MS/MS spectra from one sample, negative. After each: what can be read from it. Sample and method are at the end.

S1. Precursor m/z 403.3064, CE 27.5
strong (>30%): 59.0138 [C2H3O2-]
medium (5-30%): 343.2864 [C20H39O4- loss of C2H4O2]
Identity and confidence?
Ion formula probably C22H43O6-.

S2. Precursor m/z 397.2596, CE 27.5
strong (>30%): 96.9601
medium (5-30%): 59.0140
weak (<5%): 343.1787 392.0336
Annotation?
Ion formula C22H37O6-; adduct and structure open.

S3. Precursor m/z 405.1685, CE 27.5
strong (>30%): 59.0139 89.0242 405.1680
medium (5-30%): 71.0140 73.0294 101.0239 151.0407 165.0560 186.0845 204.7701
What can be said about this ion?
Fragments with one fitting formula: 89.0242 C3H5O3-, 73.0294 C3H5O2-, 71.0140 C3H3O2-, 59.0139 C2H3O2-.

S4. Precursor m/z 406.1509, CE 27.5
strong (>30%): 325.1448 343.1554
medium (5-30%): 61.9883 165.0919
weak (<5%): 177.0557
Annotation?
Ion formula probably C20H24NO8-.

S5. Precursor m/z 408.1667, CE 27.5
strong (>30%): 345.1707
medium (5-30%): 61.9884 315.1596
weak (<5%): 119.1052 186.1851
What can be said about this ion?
Ion formula probably C20H26NO8-.

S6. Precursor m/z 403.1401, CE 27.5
strong (>30%): 99.0088 [C4H3O3-] 123.0452 [C7H7O2-] 152.0479 [C8H8O3-•] 345.1352 [C19H21O6- loss of C2H2O2] 403.1397 [precursor]
medium (5-30%): 122.0371 [C7H6O2-•] 137.0246 [C7H5O3-] 165.0557 [C9H9O3-] 235.0615 [C12H11O5-] 330.1109 [C18H18O6-•]
Identity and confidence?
Tentatively COc1cc(CC2COC(=O)C2(O)Cc2cc(OC)c(O)c(OC)c2)ccc1O or a related isomer (C21H24O8, [M-H]-). Likely class: Furanoid lignans.
Ranked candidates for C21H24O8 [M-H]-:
COc1cc(CC2COC(=O)C2(O)Cc2cc(OC)c(O)c(OC)c2)ccc1O 0.15
COc1cc(CC2(O)C(=O)OCC2Cc2cc(OC)c(O)c(OC)c2)ccc1O 0.14
something else 0.71

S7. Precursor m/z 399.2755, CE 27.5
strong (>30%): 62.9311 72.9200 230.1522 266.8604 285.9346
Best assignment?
Ion formula probably C22H39O6-. Some main peaks are unassigned, so the spectrum may be mixed.

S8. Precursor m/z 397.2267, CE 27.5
strong (>30%): 96.9601 [HO4S-] 397.2268 [precursor]
weak (<5%): 79.9576 122.9759 [C2H3O4S-]
What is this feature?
Tentatively 2-[2-(2-dodecoxyethoxy)ethoxy]ethyl hydrogen sulfate, CCCCCCCCCCCCOCCOCCOCCOS(=O)(=O)O or a related isomer (C18H38O7S, [M-H]-). Likely class: Organic sulfuric acids and derivatives.
Ranked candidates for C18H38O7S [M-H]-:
2-[2-(2-dodecoxyethoxy)ethoxy]ethyl hydrogen sulfate, CCCCCCCCCCCCOCCOCCOCCOS(=O)(=O)O 0.59
something else 0.41

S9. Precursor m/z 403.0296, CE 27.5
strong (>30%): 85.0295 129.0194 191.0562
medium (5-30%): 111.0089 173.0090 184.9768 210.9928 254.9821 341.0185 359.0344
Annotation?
Ranked ion formulas (unconfirmed): C10H15N2O13S-, score 0.08. Fragments with one fitting formula: 173.0090 C6H5O6-, 129.0194 C5H5O4-, 111.0089 C5H3O3-, 85.0295 C4H5O2-.

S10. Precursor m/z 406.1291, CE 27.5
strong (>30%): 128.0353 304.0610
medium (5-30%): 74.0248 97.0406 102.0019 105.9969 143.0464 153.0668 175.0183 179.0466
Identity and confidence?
Ranked ion formulas (unconfirmed): C15H24N3O8S-, score 0.73. Top candidate: [M-H]- of C15H25N3O8S. Assuming C15H24N3O8S-: fragments: 304.0610 C10H14N3O6S-, 179.0466 C8H7N2O3-, 153.0668 C7H9N2O2-, 143.0464 C5H7N2O3-, 128.0353 C5H6NO3-, 105.9969 C2H4NO2S-, 102.0019 C3H4NOS-, 97.0406 C4H5N2O-, 74.0248 C2H4NO2-.

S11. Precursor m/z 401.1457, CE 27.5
strong (>30%): 59.0139 [C2H3O2-] 179.0714 [C10H11O3-]
medium (5-30%): 146.0374 [C9H6O2-•] 161.0611 [C10H9O2-] 164.0482 [C9H8O3-•]
weak (<5%): 401.1490 [precursor]
Annotation?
Tentatively coniferin, COc1cc(C=CCO)ccc1OC1OC(CO)C(O)C(O)C1O or a related isomer (C16H22O8, [M+CH3COO]-). Likely class: Organooxygen compounds.
Ranked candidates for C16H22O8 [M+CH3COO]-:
coniferin, COc1cc(C=CCO)ccc1OC1OC(CO)C(O)C(O)C1O 0.65
COc1ccc(C=CCO)cc1OC1OC(CO)C(O)C(O)C1O 0.03
something else 0.32

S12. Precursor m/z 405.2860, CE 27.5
strong (>30%): 59.0139 [C2H3O2-]
Which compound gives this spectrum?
Likely formula C21H42O7 ([M-H]-, ion C21H41O7-).

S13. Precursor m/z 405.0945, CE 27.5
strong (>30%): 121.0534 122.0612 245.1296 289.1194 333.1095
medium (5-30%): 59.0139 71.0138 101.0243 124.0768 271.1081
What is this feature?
Ranked ion formulas (unconfirmed): C18H17N2O9-, score 0.67; C19H21N2O4S2-, score 0.10. Top candidate: [M-H]- of C18H18N2O9. Assuming C18H17N2O9-: fragments: 333.1095 C16H17N2O6-, 289.1194 C15H17N2O4-, 271.1081 C15H15N2O3-, 124.0768 C7H10NO-, 122.0612 C7H8NO-, 101.0243 C4H5O3-, 71.0138 C3H3O2-, 59.0139 C2H3O2-.

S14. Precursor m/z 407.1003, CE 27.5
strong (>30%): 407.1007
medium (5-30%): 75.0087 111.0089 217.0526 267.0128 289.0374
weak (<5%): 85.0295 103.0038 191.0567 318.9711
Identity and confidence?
Fragments with one fitting formula: 111.0089 C5H3O3-, 103.0038 C3H3O4-, 85.0295 C4H5O2-, 75.0087 C2H3O3-.

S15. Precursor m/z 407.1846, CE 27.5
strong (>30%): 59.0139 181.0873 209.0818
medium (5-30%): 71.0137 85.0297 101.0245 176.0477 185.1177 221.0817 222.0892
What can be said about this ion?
Fragments with one fitting formula: 101.0245 C4H5O3-, 85.0297 C4H5O2-, 71.0137 C3H3O2-, 59.0139 C2H3O2-.

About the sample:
Organism listed for the study: Taxus wallichiana var. chinensis
Mass spectrometer: Q Exactive
Title: Reference metabolome of Taxus wallichiana var. chinensis, several tissues, redundant spectra removed
